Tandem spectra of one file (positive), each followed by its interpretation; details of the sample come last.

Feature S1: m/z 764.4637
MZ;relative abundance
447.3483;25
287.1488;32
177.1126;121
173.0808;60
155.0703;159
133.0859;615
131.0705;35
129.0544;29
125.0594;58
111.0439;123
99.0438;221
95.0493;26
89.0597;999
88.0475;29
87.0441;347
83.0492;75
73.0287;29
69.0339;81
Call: Fragments with one fitting formula: 173.0808 C8H13O4+, 155.0703 C8H11O3+, 133.0859 C6H13O3+, 125.0594 C7H9O2+, 111.0439 C6H7O2+, 99.0438 C5H7O2+, 89.0597 C4H9O2+, 87.0441 C4H7O2+, 83.0492 C5H7O+, 69.0339 C4H5O+. Possible markers: 133.0859 (polyethylene glycol unit), 89.0597 (polyethylene glycol unit). No formula scored well. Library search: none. Eluted at 2.2 min.

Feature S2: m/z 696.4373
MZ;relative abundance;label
448.3505;12;
447.3466;33;
221.1384;22;
177.1121;148;C8H17O4+ (*CCOCCOCCOCCO)
175.0963;25;
134.0892;24;
133.0859;563;C6H13O3+ (*CCOCCOCCO)
131.0703;44;C6H11O3+
117.0909;20;
107.0703;19;
90.0629;31;
89.0597;999;C4H9O2+ (*CCOCCO)
87.0441;149;C4H7O2+
73.0650;21;
Call: Likely HO-PEG15-OH, OCCOCCOCCOCCOCCOCCOCCOCCOCCOCCOCCOCCOCCOCCOCCO (C30H62O16, [M+NH4]+). Likely class: Organooxygen compounds. Confidence 0.89. Eluted at 2.2 min.
Chance of each structure for C30H62O16 [M+NH4]+: HO-PEG15-OH, OCCOCCOCCOCCOCCOCCOCCOCCOCCOCCOCCOCCOCCOCCOCCO (0.89); something else (0.11)

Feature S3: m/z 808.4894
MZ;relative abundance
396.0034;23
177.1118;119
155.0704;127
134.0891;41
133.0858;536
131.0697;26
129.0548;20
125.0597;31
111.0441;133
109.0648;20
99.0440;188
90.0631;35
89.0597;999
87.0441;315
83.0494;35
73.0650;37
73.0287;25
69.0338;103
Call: Fragments with one fitting formula: 155.0704 C8H11O3+, 133.0858 C6H13O3+, 111.0441 C6H7O2+, 99.0440 C5H7O2+, 89.0597 C4H9O2+, 87.0441 C4H7O2+, 69.0338 C4H5O+. Possible markers: 133.0858 (polyethylene glycol unit), 89.0597 (polyethylene glycol unit). No formula scored well. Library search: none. Eluted at 2.3 min.

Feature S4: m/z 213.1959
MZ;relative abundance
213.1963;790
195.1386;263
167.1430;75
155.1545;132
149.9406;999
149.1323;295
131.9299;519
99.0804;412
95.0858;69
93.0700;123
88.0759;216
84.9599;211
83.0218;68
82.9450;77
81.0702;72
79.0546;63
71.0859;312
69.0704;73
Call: Fragments with one fitting formula: 167.1430 C11H19O+, 155.1545 C9H19N2+, 99.0804 C6H11O+, 95.0858 C7H11+, 88.0759 C4H10NO+, 81.0702 C6H9+, 71.0859 C5H11+, 69.0704 C5H9+. No formula scored well. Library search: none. Eluted at 2.8 min.

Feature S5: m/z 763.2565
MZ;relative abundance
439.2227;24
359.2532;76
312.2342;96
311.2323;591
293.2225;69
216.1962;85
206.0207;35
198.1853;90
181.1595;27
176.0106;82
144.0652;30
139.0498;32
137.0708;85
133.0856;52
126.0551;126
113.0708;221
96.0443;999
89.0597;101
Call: Fragments with one fitting formula: 137.0708 C7H9N2O+, 133.0856 C6H13O3+, 126.0551 C6H8NO2+, 113.0708 C5H9N2O+, 96.0443 C5H6NO+, 89.0597 C4H9O2+. No formula scored well. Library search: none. Eluted at 2.8 min.

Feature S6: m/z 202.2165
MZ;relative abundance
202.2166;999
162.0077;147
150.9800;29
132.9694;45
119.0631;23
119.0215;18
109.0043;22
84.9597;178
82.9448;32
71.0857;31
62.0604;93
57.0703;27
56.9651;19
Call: C12H28NO+; most likely C12H27NO as [M+H]+. No structure assigned. Eluted at 3.0 min.

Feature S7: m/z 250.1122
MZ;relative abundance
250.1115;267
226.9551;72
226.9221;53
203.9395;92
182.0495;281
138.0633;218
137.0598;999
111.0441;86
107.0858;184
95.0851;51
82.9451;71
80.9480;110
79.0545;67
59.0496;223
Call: Neutral losses: C5H8 to 182.0495. Fragments with one fitting formula: 107.0858 C8H11+, 95.0851 C7H11+, 79.0545 C6H7+, 59.0496 C3H7O+. No formula scored well. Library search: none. Eluted at 3.0 min.

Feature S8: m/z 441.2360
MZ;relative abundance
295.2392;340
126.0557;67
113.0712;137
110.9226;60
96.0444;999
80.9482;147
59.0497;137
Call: Fragments with one fitting formula: 113.0712 C5H9N2O+, 96.0444 C5H6NO+, 59.0497 C3H7O+. No formula scored well. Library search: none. Eluted at 3.1 min.

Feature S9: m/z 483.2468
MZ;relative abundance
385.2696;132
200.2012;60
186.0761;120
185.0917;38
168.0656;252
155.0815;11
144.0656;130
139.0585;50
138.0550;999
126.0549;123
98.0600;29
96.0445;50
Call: Neutral losses: H3PO4 to 385.2696. Fragments with one fitting formula: 168.0656 C8H10NO3+, 144.0656 C6H10NO3+, 138.0550 C7H8NO2+, 126.0549 C6H8NO2+, 96.0445 C5H6NO+. Candidate ion formulas, none certain: C22H40KN2O7+, score 0.11. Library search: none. Eluted at 3.1 min.

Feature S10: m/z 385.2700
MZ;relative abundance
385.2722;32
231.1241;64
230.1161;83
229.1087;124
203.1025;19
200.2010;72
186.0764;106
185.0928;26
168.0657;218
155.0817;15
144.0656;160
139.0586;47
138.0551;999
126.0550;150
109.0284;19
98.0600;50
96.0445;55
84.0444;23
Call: Fragments with one fitting formula: 168.0657 C8H10NO3+, 144.0656 C6H10NO3+, 138.0551 C7H8NO2+, 126.0550 C6H8NO2+, 96.0445 C5H6NO+. No formula scored well. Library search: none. Eluted at 3.2 min.

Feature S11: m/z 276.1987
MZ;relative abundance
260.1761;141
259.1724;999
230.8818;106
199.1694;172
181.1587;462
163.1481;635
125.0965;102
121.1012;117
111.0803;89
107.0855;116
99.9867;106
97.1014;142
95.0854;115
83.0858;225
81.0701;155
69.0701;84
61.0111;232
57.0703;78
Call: Neutral losses: NH3 to 259.1724. Candidate ion formulas, none certain: C14H30NO2S+, score 0.79. If right, neutral C14H29NO2S, [M+H]+. Assuming C14H30NO2S+: fragments: 259.1724 C14H27O2S+, 199.1694 C12H23O2+, 181.1587 C12H21O+, 163.1481 C12H19+, 125.0965 C8H13O+, 121.1012 C9H13+, 111.0803 C7H11O+, 107.0855 C8H11+, 97.1014 C7H13+, 95.0854 C7H11+, 83.0858 C6H11+, 81.0701 C6H9+, 69.0701 C5H9+, 61.0111 C2H5S+, 57.0703 C4H9+. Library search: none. Eluted at 3.3 min.

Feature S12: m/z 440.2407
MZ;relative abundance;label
380.1924;105;
379.1879;999;C17H32O7P+ loss of C2H7NO
361.1770;82;C17H30O6P+ loss of C2H9NO2
299.2205;465;
225.1852;210;C14H25O2+
207.1742;338;C14H23O+
197.0212;763;C5H10O6P+
189.1635;87;C14H21+
184.0731;305;C5H15NO4P+
183.1742;400;C12H23O+
165.1637;298;C12H21+
155.0106;898;C3H8O5P+
123.1170;93;C9H15+
109.1013;628;C8H13+
95.0856;649;C7H11+
83.0855;195;C6H11+
80.9481;86;
62.0604;290;C2H8NO+
Call: Best ion formula, uncertain: C19H39NO8P+. Likely class: Glycerophospholipids. Confidence 0.87. Eluted at 3.3 min.

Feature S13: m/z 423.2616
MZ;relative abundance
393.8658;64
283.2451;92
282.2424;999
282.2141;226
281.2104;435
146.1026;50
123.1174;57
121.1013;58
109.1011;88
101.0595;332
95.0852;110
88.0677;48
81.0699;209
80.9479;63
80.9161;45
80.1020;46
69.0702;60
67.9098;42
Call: Neutral losses: C2H8NO4P to 282.2424. Fragments with one fitting formula: 121.1013 C9H13+, 109.1011 C8H13+, 101.0595 C5H9O2+, 95.0852 C7H11+, 81.0699 C6H9+, 69.0702 C5H9+. No formula scored well. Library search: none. Eluted at 3.4 min.

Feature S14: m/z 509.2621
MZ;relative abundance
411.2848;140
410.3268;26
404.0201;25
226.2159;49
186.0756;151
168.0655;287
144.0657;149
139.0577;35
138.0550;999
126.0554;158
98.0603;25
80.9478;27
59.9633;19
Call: Neutral losses: H3PO4 to 411.2848. Fragments with one fitting formula: 168.0655 C8H10NO3+, 144.0657 C6H10NO3+, 138.0550 C7H8NO2+, 126.0554 C6H8NO2+. No formula scored well. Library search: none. Eluted at 3.4 min.

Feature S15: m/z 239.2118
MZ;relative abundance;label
222.1862;52;
197.0131;73;
194.1906;752;C13H24N+ loss of CH3NO
177.1033;54;
163.0755;613;
152.1432;57;C10H18N+ loss of C4H9NO
138.1279;170;C9H16N+
133.0860;66;
124.1124;142;C8H14N+
105.0335;999;C7H5O+
95.0858;79;C7H11+
93.0704;51;C7H9+
91.0544;184;C7H7+
89.0596;235;
81.0701;171;C6H9+
71.0858;63;C5H11+
59.0496;226;C3H7O+
57.0704;56;C4H9+
Call: Best ion formula, uncertain: C14H27N2O+. Likely class: Carboxylic acids and derivatives. Confidence 0.60. Eluted at 3.6 min.

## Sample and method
Sample origin: Leptospira
Mass spectrometer: Q Exactive
Preparation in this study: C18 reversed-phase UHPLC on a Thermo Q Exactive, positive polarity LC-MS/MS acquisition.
Study design: Leptospira was grown in two media (EMJH and a second medium, MM) and sampled after different cultivation times to determine how long cultivation is needed to detect enough molecules by mass spectrometry. Runs include a solvent blank, a standard mix and resuspension samples.
Medium: EMJH medium
Method: C18 RP-UHPLC Q Exactive positive mode
MassIVE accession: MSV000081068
